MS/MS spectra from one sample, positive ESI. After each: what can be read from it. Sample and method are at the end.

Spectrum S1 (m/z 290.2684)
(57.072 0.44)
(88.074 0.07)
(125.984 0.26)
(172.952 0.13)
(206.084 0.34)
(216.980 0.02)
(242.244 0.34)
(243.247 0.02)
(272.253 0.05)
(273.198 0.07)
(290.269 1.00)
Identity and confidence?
Ion formula C16H36NO3+; adduct and structure open. This scan alone may not settle the call. Much of the strong signal is not assigned to this ion. RT = 78.4 min

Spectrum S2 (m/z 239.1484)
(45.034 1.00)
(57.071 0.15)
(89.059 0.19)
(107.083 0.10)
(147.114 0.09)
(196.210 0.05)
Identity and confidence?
[M+H]+ of C10H22O6; best candidate, uncertain: pentaethylene glycol, OCCOCCOCCOCCOCCO. Confidence 0.57. RT = 78.8 min.
Peak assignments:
- m/z 45.034 C2H5O+ (C8H18O5 lost)
- m/z 89.059 C4H9O2+ (C6H14O4 lost)
Candidates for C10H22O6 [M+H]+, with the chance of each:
- pentaethylene glycol, OCCOCCOCCOCCOCCO, p=0.57
- not listed, p=0.43

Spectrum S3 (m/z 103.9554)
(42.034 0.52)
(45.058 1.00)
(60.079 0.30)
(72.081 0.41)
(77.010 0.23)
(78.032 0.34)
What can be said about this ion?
Unassigned. RT = 79.1 min

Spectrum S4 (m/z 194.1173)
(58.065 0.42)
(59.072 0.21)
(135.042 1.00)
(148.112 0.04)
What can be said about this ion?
Ion formula C11H16NO2+; adduct and structure open. Much of the strong signal is not assigned to this ion. RT = 79.4 min

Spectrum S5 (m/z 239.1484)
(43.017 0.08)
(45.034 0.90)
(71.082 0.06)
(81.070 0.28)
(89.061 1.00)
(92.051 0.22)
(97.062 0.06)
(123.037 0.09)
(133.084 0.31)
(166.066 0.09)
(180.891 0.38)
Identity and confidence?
Ion formula C10H23O6+; adduct and structure open. This scan alone may not settle the call. RT = 79.5 min

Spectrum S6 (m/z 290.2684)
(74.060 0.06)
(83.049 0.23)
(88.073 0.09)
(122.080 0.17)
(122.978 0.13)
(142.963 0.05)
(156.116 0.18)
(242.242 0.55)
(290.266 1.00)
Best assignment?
By mass alone: 122.080 C4H12NO3+, 74.060 C3H8NO+. RT = 79.7 min

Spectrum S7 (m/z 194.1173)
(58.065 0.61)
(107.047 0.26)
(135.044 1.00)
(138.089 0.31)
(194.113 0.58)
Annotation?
Losses from the precursor: C3H9N to 135.044. By mass alone: 58.065 C3H8N+. RT = 80.9 min

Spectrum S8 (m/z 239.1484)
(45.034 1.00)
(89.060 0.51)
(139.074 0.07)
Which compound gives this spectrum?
[M+H]+ of C10H22O6; best candidate, uncertain: pentaethylene glycol, OCCOCCOCCOCCOCCO. This scan alone may not settle the call. Confidence 0.60. RT = 81.9 min.
Peak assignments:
- m/z 45.034 C2H5O+ (C8H18O5 lost)
- m/z 89.060 C4H9O2+ (C6H14O4 lost)
- m/z 139.074 C8H11O2+ (C2H12O4 lost)
Candidates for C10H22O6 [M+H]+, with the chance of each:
- pentaethylene glycol, OCCOCCOCCOCCOCCO, p=0.60
- not listed, p=0.40

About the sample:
Organism or sample type: Homo sapiens
Instrument: 6545 Q-TOF LC/MS
Study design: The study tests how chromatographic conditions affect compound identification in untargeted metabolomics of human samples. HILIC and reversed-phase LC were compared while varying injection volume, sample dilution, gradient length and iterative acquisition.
Dose: 5 uL injection
Project: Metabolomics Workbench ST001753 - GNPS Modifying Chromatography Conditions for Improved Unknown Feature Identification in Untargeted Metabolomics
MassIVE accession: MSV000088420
